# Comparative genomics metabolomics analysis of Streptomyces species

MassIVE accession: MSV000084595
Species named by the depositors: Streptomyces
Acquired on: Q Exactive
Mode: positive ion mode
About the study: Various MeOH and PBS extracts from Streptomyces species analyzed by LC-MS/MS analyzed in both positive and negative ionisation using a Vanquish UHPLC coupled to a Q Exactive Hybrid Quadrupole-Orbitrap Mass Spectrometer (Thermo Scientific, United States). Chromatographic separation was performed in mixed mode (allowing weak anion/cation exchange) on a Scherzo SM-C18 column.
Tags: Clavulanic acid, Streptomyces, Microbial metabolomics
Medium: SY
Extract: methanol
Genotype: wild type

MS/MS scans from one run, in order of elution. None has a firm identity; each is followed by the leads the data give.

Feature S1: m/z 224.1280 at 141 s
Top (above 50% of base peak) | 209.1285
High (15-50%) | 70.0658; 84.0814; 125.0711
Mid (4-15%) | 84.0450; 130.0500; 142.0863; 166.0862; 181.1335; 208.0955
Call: Ion formula probably C12H18NO3+. Much of the strong signal is not assigned to this ion.

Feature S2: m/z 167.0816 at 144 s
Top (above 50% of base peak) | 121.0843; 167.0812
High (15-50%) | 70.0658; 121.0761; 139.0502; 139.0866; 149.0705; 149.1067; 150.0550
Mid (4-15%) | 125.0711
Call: Precursor loses H2O to 149.0705, CO to 139.0866, C2H4 to 139.0502, CH2O2 to 121.0761. Ion C8H11N2O2+, likely [M+H]+ of C8H10N2O2; structure open. Confidence 0.81.

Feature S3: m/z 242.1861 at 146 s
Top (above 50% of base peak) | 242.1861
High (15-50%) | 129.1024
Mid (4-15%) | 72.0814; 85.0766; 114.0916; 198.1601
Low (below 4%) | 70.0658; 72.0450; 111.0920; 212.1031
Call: Low-mass fragments fit 129.1024 C6H13N2O+, 114.0916 C6H12NO+, 85.0766 C4H9N2+. Candidate ion formulas, none certain: C12H24N3O2+ (score 0.81, explains 77%). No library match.

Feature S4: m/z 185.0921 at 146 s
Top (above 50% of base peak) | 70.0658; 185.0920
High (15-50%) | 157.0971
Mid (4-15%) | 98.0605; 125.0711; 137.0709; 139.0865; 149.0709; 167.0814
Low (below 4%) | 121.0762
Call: Precursor loses CO to 157.0971, CH2O2 to 139.0865. Ion C8H13N2O3+, likely [M+H]+ of C8H12N2O3; structure open. Confidence 0.72.
Chance of each structure for C8H12N2O3 [M+H]+: O=C1NC(CO)C(=O)N2CCCC12 17%; other 83%

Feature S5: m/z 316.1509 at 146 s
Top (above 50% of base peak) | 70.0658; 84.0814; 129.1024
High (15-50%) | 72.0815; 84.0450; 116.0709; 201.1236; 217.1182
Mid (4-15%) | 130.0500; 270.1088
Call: Low-mass fragments fit 129.1024 C6H13N2O+, 84.0814 C5H10N+, 84.0450 C4H6NO+. Formula: undetermined. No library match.

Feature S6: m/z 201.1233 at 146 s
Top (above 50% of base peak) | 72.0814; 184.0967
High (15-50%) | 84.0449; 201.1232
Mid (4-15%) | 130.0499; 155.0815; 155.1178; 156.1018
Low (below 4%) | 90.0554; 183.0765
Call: Precursor loses NH3 to 184.0967, CH2O2 to 155.1178, C5H7NO3 to 72.0814. Ion C9H17N2O3+, likely [M+H]+ of C9H16N2O3; structure open. Class: Carboxylic acids and derivatives. Confidence 0.75.
Chance of each structure for C9H16N2O3 [M+H]+: 2-amino-5-oxo-5-pyrrolidin-1-ylpentanoic acid, NC(CCC(=O)N1CCCC1)C(=O)O (in silico) 19%; other 81%

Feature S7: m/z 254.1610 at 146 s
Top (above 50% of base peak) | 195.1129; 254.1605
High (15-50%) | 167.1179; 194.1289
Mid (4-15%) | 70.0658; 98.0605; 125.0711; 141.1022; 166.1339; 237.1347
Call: [M+H]+ of C11H19N5O2; a weak lead is Verpacamide A, NC(N)=NCCCC1NC(=O)C2CCCN2C1=O or something close to it. Class: Carboxylic acids and derivatives. Confidence 0.57.
Chance of each structure for C11H19N5O2 [M+H]+: Verpacamide A, NC(N)=NCCCC1NC(=O)C2CCCN2C1=O 57%; other 43%

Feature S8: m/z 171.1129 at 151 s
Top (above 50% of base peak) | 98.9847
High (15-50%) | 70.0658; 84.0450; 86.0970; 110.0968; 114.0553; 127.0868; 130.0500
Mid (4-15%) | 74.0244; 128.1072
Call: Precursor loses HNCO to 128.1072. Ion formula probably C8H15N2O2+. Confidence 0.86.

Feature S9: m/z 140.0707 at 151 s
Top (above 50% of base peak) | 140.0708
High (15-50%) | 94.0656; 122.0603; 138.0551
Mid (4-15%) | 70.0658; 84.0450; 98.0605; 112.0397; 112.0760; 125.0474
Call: Precursor loses H2O to 122.0603, CO to 112.0760, C2H4 to 112.0397, CH2O2 to 94.0656. Ion C7H10NO2+, likely [M+H]+ of C7H9NO2; structure open. Confidence 0.73.

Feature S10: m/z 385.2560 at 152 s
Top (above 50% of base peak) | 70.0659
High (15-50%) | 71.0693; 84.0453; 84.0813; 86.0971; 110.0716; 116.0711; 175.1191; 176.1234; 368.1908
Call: Ion formula probably C17H33N6O4+. This spectrum alone may not be enough to confirm it. Confidence 0.69.
Chance of each structure for C17H32N6O4 [M+H]+: prolylisoleucylarginine, CCC(C)C(NC(=O)C1CCCN1)C(=O)NC(CCCN=C(N)N)C(=O)O 21%; Pro-Leu-Arg, CC(C)CC(NC(=O)C1CCCN1)C(=O)NC(CCCN=C(N)N)C(=O)O 3%; other 76%

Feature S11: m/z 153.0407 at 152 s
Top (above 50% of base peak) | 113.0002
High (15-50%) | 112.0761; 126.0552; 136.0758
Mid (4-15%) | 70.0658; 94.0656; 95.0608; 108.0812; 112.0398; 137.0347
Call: Ion formula probably C5H5N4O2+. This scan alone may not settle the call. Much of the strong signal is not assigned to this ion.

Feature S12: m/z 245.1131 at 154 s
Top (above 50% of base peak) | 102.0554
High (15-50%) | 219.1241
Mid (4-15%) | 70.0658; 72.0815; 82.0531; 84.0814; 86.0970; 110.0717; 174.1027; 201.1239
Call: Ion C10H17N2O5+, likely [M+H]+ of C10H16N2O5; structure open. Class: Carboxylic acids and derivatives. Confidence 0.82.
Chance of each structure for C10H16N2O5 [M+H]+: Glu-Pro, NC(CCC(=O)O)C(=O)N1CCCC1C(=O)O 20%; other 80%

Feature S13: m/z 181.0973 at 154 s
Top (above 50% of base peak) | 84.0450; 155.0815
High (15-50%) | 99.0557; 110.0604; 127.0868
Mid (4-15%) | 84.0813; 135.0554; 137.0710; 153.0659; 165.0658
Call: Ion formula probably C9H13N2O2+. Confidence 0.87.

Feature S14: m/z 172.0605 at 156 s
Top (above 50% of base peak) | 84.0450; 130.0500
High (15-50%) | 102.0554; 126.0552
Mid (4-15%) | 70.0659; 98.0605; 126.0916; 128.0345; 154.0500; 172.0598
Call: Precursor loses C2H2O to 130.0500, CH2O2 to 126.0552, C2H2O3 to 98.0605. Tentatively N-acetyl-dl-glutamic acid, CC(=O)NC(CCC(=O)O)C(=O)O (C7H11NO5, [M+H-H2O]+). Class: Carboxylic acids and derivatives. Confidence 0.55.
Chance of each structure for C7H11NO5 [M+H-H2O]+: N-acetyl-dl-glutamic acid, CC(=O)NC(CCC(=O)O)C(=O)O 55%; other 45%

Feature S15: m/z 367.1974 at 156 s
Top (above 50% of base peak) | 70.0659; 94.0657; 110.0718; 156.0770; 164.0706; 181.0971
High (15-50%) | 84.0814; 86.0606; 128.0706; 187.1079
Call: Ion formula probably C17H27N4O5+. Confidence 0.60.

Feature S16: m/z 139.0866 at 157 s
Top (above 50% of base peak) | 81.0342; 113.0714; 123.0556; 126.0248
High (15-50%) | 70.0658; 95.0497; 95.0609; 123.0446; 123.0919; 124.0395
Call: Ion formula probably C7H11N2O+. Confidence 0.87.

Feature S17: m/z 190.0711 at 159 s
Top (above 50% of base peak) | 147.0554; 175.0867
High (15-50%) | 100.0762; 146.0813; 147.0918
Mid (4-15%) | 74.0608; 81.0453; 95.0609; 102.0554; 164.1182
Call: Precursor loses CO2 to 146.0813. Ion formula probably C7H12NO5+. Much of the strong signal is not assigned to this ion.

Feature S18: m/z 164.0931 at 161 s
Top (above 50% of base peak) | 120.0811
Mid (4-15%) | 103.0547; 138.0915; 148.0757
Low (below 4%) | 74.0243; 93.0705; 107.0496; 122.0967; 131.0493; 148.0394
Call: The ion is C7H10N5+. This scan alone may not settle the call. Much of the strong signal is not assigned to this ion.

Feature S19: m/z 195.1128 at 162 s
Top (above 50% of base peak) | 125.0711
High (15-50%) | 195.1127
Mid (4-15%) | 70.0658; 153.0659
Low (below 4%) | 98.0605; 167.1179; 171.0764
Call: Precursor loses C3H6 to 153.0659. Ion C10H15N2O2+, likely [M+H]+ of C10H14N2O2; structure open. Confidence 0.75.
Chance of each structure for C10H14N2O2 [M+H]+: O=C1C2CCCN2C(=O)C2CCCN12 38%; C=CCC1NC(=O)C2CCCN2C1=O 15%; 3,6-bis(prop-2-enyl)piperazine-2,5-dione, C=CCC1NC(=O)C(CC=C)NC1=O 6%; other 41%

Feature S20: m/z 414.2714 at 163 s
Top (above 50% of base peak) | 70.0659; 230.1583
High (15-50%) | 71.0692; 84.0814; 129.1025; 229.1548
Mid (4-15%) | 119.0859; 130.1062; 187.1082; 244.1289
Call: Ion formula probably C19H36N5O5+. Confidence 0.66.
Chance of each structure for C19H35N5O5 [M+H]+: CC(C)CC(NC(=O)C1CCCN1C(=O)CNC(=O)C(N)CCCCN)C(=O)O 16%; other 84%

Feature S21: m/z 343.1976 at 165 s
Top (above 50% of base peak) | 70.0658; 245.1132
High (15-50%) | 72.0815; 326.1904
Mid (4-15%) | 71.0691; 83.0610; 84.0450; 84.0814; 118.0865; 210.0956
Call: Ion C15H27N4O5+, likely [M+H]+ of C15H26N4O5; structure open. Confidence 0.90.
Chance of each structure for C15H26N4O5 [M+H]+: Gln-Pro-Val, CC(C)C(NC(=O)C1CCCN1C(=O)C(N)CCC(N)=O)C(=O)O 20%; other 80%

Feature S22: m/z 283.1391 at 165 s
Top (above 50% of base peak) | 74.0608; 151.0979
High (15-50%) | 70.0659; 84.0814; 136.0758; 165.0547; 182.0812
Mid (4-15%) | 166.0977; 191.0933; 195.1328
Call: Precursor loses C5H8O4 to 151.0979. Low-mass fragments fit 151.0979 C7H11N4+, 136.0758 C8H10NO+, 84.0814 C5H10N+. Formula: undetermined. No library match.

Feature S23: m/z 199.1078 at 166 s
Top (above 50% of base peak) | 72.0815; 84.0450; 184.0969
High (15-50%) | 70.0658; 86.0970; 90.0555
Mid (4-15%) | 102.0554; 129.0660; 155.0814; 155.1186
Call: Precursor loses CO2 to 155.1186, C5H7NO3 to 70.0658. The ion is C9H15N2O3+. Confidence 0.99.

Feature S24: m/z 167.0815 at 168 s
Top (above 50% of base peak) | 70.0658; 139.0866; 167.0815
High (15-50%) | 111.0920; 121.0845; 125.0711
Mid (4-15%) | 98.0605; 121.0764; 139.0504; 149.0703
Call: Precursor loses CO to 139.0866, C2H2O to 125.0711. Ion C8H11N2O2+, likely [M+H]+ of C8H10N2O2; structure open. Confidence 0.81.

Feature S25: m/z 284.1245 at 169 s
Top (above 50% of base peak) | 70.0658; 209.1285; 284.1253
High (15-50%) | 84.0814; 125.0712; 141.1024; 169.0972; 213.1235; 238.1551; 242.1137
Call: Precursor loses C2H2O to 242.1137. Ion formula probably C12H18N3O5+. Confidence 0.52.

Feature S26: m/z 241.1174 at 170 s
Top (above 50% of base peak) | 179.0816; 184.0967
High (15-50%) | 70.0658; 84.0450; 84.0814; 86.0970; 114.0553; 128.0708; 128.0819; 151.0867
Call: Low-mass fragments fit 128.0708 C6H10NO2+, 84.0814 C5H10N+, 84.0450 C4H6NO+. Formula: undetermined. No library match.

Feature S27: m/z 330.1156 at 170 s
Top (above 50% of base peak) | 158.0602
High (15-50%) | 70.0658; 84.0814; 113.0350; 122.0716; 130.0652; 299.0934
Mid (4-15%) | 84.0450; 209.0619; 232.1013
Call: Ion C12H21NNaO8+, likely [M+Na]+ of C12H21NO8; structure open. Class: Organooxygen compounds. This scan alone may not settle the call. Confidence 0.90.

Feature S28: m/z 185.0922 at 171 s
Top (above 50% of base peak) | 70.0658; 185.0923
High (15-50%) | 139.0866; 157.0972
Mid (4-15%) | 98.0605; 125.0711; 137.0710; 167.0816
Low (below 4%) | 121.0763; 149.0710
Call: Precursor loses CO to 157.0972, CH2O2 to 139.0866. Ion C8H13N2O3+, likely [M+H]+ of C8H12N2O3; structure open. Confidence 0.72.
Chance of each structure for C8H12N2O3 [M+H]+: O=C1NC(CO)C(=O)N2CCCC12 17%; other 83%

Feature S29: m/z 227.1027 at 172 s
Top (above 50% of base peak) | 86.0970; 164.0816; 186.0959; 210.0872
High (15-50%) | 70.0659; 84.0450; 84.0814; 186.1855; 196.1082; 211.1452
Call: The ion is C10H15N2O4+. This scan alone may not settle the call.

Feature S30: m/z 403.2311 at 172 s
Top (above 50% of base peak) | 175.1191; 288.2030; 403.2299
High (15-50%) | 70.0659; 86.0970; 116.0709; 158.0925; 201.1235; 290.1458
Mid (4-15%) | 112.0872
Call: [M+H]+ of C16H30N6O6; a weak lead is aspartylleucylarginine, CC(C)CC(NC(=O)C(N)CC(=O)O)C(=O)NC(CCCN=C(N)N)C(=O)O or something close to it. Class: Polypeptides. Confidence 0.52.
Chance of each structure for C16H30N6O6 [M+H]+: aspartylleucylarginine, CC(C)CC(NC(=O)C(N)CC(=O)O)C(=O)NC(CCCN=C(N)N)C(=O)O 29%; Asp-Ile-Arg, CCC(C)C(NC(=O)C(N)CC(=O)O)C(=O)NC(CCCN=C(N)N)C(=O)O 10%; other 61%
